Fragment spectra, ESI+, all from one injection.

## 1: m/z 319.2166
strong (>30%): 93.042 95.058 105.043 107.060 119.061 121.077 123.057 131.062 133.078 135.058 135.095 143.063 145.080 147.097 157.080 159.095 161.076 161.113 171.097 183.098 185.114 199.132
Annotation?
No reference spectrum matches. Formula: undetermined. By mass alone: 107.060 C6H7N2+. RT 3.8 min.

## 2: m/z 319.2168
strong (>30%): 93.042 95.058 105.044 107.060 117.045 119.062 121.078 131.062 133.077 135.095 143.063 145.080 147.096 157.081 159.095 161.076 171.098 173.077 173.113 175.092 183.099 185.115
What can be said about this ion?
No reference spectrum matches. Formula: undetermined. By mass alone: 117.045 C7H5N2+. RT 3.2 min.

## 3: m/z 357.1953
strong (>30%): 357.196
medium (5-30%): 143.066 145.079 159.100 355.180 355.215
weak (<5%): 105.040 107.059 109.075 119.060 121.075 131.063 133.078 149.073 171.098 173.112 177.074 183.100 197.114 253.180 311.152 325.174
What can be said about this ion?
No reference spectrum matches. Formula: undetermined. Losses from the precursor: C2H6O to 311.152. By mass alone: 119.060 C7H7N2+. RT 3.7 min.

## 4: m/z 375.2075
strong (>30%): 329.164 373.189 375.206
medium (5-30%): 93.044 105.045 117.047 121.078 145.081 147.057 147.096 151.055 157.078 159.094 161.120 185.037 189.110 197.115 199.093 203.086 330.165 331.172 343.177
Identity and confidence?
Ion formula probably C24H27N2O2+. RT 2.7 min.
Peak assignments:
105.045 C6H5N2+
151.055 C12H7+
203.086 C16H11+
329.164 C22H21N2O+ (C2H6O lost)
375.206 C24H27N2O2+ (precursor)

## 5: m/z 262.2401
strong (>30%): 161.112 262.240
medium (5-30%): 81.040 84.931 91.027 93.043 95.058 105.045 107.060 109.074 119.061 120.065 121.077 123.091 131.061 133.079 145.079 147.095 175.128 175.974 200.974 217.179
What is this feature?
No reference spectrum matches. Formula: undetermined. RT 3.4 min.

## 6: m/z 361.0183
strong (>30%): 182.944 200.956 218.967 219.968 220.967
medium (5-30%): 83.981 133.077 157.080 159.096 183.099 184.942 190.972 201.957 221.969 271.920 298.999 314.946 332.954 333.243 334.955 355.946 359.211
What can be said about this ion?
Reads as inorganic or metal-containing ion. RT 0.2 min.

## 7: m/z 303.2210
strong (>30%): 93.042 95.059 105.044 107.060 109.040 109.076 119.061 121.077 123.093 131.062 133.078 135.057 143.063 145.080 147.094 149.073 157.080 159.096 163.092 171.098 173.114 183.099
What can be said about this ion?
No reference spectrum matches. Formula: undetermined. RT 3.5 min.

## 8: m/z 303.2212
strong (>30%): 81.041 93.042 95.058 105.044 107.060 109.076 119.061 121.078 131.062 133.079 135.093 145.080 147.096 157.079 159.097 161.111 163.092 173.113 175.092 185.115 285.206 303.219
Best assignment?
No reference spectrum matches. Formula: undetermined. RT 2.9 min.

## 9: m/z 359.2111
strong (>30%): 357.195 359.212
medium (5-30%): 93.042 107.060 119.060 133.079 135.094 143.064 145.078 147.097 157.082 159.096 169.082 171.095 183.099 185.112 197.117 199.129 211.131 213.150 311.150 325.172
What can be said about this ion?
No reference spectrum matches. Formula: undetermined. By mass alone: 119.060 C7H7N2+. RT 3.7 min.

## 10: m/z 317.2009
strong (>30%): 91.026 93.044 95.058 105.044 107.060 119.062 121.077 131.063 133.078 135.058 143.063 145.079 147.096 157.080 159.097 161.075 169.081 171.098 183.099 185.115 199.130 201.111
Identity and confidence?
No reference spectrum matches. Formula: undetermined. By mass alone: 121.077 C7H9N2+, 107.060 C6H7N2+. RT 3.3 min.

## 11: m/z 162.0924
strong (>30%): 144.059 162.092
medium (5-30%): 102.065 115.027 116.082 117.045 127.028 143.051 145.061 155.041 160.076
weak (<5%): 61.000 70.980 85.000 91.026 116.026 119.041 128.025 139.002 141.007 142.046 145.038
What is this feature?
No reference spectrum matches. Formula: undetermined. RT 0.3 min.

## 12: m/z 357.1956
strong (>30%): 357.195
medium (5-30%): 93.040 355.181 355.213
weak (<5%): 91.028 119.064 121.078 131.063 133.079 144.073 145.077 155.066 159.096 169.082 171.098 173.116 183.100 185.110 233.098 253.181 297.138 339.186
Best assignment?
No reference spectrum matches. Formula: undetermined. RT 2.8 min.

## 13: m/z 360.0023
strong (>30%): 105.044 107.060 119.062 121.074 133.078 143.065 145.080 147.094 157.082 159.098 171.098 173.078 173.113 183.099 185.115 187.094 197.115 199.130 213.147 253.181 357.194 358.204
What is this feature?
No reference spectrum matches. Formula: undetermined. By mass alone: 107.060 C6H7N2+, 105.044 C6H5N2+. RT 2.3 min.

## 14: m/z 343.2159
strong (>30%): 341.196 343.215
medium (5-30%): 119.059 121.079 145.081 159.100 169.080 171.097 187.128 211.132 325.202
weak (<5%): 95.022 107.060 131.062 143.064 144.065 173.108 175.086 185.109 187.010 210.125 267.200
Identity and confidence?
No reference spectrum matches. Formula: undetermined. By mass alone: 173.108 C11H13N2+, 107.060 C6H7N2+. RT 3.1 min.

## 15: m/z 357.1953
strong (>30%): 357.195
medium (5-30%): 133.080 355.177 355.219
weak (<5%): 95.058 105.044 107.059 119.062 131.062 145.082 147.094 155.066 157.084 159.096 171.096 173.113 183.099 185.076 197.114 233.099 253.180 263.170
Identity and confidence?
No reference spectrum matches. Formula: undetermined. RT 3.2 min.

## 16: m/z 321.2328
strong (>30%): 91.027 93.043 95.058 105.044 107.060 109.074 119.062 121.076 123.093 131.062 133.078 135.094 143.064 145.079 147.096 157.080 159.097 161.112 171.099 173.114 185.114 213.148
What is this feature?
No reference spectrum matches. Formula: undetermined. By mass alone: 121.076 C7H9N2+. RT 3.6 min.

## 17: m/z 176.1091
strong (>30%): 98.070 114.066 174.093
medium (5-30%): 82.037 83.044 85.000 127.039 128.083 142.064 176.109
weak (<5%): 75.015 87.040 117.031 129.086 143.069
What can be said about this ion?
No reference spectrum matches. Formula: undetermined. RT 0.2 min.

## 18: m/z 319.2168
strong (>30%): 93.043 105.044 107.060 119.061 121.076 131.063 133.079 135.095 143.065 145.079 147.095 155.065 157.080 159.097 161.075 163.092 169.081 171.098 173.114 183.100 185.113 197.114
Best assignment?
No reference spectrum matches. Formula: undetermined. By mass alone: 121.076 C7H9N2+, 107.060 C6H7N2+, 105.044 C6H5N2+. RT 2.8 min.

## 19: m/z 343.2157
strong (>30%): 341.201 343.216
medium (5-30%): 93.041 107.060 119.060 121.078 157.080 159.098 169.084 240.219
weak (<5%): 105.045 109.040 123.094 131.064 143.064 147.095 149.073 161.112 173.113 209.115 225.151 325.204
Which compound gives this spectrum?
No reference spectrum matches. Tentative formulas, best first: C16H31N4O2S+ 0.10. Losses from the precursor: H2O to 325.204. By mass alone: 119.060 C7H7N2+, 109.040 C5H5N2O+, 107.060 C6H7N2+, 105.045 C6H5N2+. RT 3.7 min.

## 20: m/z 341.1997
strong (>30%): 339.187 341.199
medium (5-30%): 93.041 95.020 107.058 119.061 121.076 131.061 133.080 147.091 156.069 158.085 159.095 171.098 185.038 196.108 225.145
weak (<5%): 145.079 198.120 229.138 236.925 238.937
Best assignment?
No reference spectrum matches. Formula: undetermined. By mass alone: 147.091 C9H11N2+, 131.061 C8H7N2+, 121.076 C7H9N2+. RT 3.4 min.

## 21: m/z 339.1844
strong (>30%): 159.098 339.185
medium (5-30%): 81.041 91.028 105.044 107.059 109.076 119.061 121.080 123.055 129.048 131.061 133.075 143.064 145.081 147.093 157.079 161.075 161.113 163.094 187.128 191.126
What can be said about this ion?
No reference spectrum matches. Formula: undetermined. By mass alone: 123.055 C6H7N2O+, 119.061 C7H7N2+, 109.076 C6H9N2+, 105.044 C6H5N2+. RT 3.2 min.

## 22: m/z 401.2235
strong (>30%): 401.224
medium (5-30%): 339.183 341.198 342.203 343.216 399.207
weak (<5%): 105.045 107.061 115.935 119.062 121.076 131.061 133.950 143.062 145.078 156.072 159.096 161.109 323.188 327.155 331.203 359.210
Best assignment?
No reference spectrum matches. Formula: undetermined. By mass alone: 131.061 C8H7N2+, 121.076 C7H9N2+, 107.061 C6H7N2+, 105.045 C6H5N2+. RT 3.5 min.

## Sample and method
Organism or sample type: Sarcophyton glaucum
Instrument: maXis
Run details: extract: dichloromethane-methanol (1:1); setting: marine, 5-30 m depth; material: soft coral, dried; method: C18 reverse phase, ESI positive, maXis
Project: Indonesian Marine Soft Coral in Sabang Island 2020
